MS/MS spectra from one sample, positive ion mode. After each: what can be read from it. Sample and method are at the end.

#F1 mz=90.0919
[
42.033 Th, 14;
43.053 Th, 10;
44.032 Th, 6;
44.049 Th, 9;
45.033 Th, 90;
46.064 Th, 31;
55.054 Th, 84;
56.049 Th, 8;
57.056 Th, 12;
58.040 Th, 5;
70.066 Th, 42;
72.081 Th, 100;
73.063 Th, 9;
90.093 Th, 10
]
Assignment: [M+H]+ of C4H11NO; best candidate, uncertain: Dimethylethanolamine, CN(C)CCO. Elutes at 131 s.
Fragment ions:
42.033 C2H4N+ (loss of C2H8O)
44.049 C2H6N+ (loss of C2H6O)
45.033 C2H5O+ (loss of C2H7N)
46.064 C2H8N+ (loss of C2H4O)
55.054 C4H7+ (loss of H2O + NH3)
56.049 C3H6N+ (loss of CH6O)
72.081 C4H10N+ (loss of H2O)
Structure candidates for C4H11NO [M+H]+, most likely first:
Dimethylethanolamine, CN(C)CCO (0.57)
3-aminobutan-2-ol, CC(N)C(C)O (0.15)
none of these (0.28)

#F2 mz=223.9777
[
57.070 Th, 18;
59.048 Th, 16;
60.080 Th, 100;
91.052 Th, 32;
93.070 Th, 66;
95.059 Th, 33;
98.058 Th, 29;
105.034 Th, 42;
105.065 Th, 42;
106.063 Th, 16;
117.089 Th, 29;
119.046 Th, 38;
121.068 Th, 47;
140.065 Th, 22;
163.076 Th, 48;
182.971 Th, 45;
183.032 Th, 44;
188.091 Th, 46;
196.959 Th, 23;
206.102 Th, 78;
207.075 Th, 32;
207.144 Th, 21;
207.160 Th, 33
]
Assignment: Not annotated. Elutes at 141 s.

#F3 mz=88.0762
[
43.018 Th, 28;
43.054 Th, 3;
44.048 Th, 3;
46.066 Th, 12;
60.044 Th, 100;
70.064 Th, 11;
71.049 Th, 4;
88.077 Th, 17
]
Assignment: [M+H]+ of C4H9NO; best candidate, uncertain: N-ethylacetamide, CCNC(C)=O. Elutes at 147 s.
Fragment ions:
43.018 C2H3O+ (loss of C2H7N)
46.066 C2H8N+ (loss of C2H2O)
60.044 C2H6NO+ (loss of C2H4)
70.064 C4H8N+ (loss of H2O)
Structure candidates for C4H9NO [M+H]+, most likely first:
N-ethylacetamide, CCNC(C)=O (0.62)
none of these (0.38)

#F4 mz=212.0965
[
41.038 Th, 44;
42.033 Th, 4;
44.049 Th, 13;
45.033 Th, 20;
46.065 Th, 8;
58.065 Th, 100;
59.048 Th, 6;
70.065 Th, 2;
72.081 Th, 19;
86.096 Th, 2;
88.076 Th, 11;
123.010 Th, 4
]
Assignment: Likely C[N+](C)(CCO)CCCS(=O)(=O)[O-] (C7H18NO4S, [M]+). Class: Organic sulfonic acids and derivatives. Elutes at 166 s.
Fragment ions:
41.038 C3H5+ (loss of C4H13NO4S)
42.033 C2H4N+ (loss of C5H14O4S)
44.049 C2H6N+ (loss of C5H12O4S)
45.033 C2H5O+ (loss of C5H13NO3S)
46.065 C2H8N+ (loss of C5H10O4S)
58.065 C3H8N+ dimethyliminium
59.048 C3H7O+ (loss of C4H11NO3S)
72.081 C4H10N+ (loss of C3H8O4S)
88.076 C4H10NO+ (loss of C3H8O3S)
Structure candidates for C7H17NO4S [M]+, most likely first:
C[N+](C)(CCO)CCCS(=O)(=O)[O-] (0.81)
none of these (0.19)

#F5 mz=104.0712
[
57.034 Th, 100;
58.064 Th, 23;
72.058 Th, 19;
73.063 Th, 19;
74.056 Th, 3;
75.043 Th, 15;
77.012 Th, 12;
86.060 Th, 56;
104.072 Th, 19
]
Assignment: [M+H]+ of C4H9NO2; best candidate, uncertain: 3-aminoisobutanoic acid, CC(CN)C(=O)O. Elutes at 180 s.
Fragment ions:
57.034 C3H5O+ (loss of CH5NO)
58.064 C3H8N+ (loss of CH2O2)
75.043 C3H7O2+ (loss of CH3N)
86.060 C4H8NO+ (loss of H2O)
Structure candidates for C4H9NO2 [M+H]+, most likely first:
3-aminoisobutanoic acid, CC(CN)C(=O)O (0.59)
none of these (0.41)

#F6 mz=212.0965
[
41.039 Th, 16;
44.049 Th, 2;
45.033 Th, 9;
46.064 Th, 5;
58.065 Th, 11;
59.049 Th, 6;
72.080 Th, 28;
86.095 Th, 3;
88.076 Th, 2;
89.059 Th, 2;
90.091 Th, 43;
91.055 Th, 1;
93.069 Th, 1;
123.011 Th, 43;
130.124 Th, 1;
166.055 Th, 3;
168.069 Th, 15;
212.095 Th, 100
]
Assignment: Ion formula C7H18NO4S+; adduct and structure open. Class: Organic sulfonic acids and derivatives. Elutes at 195 s.
Fragment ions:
41.039 C3H5+ (loss of C4H13NO4S)
45.033 C2H5O+ (loss of C5H13NO3S)
46.064 C2H8N+ (loss of C5H10O4S)
58.065 C3H8N+ (loss of C4H10O4S)
59.049 C3H7O+ (loss of C4H11NO3S)
72.080 C4H10N+ (loss of C3H8O4S)
88.076 C4H10NO+ (loss of C3H8O3S)
90.091 C4H12NO+ (loss of C3H6O3S)
123.011 C3H7O3S+ (loss of C4H11NO)
168.069 C5H14NO3S+ (loss of C2H4O)
212.095 C7H18NO4S+ precursor
Structure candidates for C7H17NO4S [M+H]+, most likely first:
C[N+](C)(CCO)CCCS(=O)(=O)[O-] (0.30)
none of these (0.70)

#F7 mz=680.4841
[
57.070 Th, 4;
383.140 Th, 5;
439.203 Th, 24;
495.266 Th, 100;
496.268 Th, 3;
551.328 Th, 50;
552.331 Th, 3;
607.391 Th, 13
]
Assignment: Likely Tris(2,4-di-tert-butylphenyl)phosphate, CC(C)(C)c1ccc(OP(=O)(Oc2ccc(C(C)(C)C)cc2C(C)(C)C)Oc2ccc(C(C)(C)C)cc2C(C)(C)C)c(C(C)(C)C)c1 (C42H63O4P, [M+NH4]+). Class: Organic phosphoric acids and derivatives. Elutes at 203 s.
Fragment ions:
57.070 C4H9+ (*C(C)(C)C)
383.140 C22H24O4P+
439.203 C26H32O4P+
495.266 C30H40O4P+ (loss of C12H27N)
551.328 C34H48O4P+ (loss of C8H19N)
607.391 C38H56O4P+ (loss of C4H11N)
Structure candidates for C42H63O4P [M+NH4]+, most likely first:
Tris(2,4-di-tert-butylphenyl)phosphate, CC(C)(C)c1ccc(OP(=O)(Oc2ccc(C(C)(C)C)cc2C(C)(C)C)Oc2ccc(C(C)(C)C)cc2C(C)(C)C)c(C(C)(C)C)c1 (0.84)
none of these (0.16)

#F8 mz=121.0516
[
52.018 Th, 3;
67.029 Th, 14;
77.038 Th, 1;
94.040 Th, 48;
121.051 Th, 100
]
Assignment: Likely Purine, c1ncc2nc[nH]c2n1 (C5H4N4, [M+H]+). Elutes at 276 s.
Fragment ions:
52.018 C3H2N+ (loss of C2H3N3)
67.029 C3H3N2+ (loss of C2H2N2)
94.040 C4H4N3+ (loss of HCN)
121.051 C5H5N4+ precursor
Structure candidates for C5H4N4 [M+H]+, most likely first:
Purine, c1ncc2nc[nH]c2n1 (0.86)
none of these (0.14)

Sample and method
Species: Mus musculus
Mass spectrometer: Agilent 6545 series quadrupole
Preparation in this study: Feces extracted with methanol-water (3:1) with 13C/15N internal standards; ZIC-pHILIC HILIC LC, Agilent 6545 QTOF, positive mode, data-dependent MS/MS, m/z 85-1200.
Material: feces
Mouse group: B
Time: day 5
Strain: C57BL/6
Dataset: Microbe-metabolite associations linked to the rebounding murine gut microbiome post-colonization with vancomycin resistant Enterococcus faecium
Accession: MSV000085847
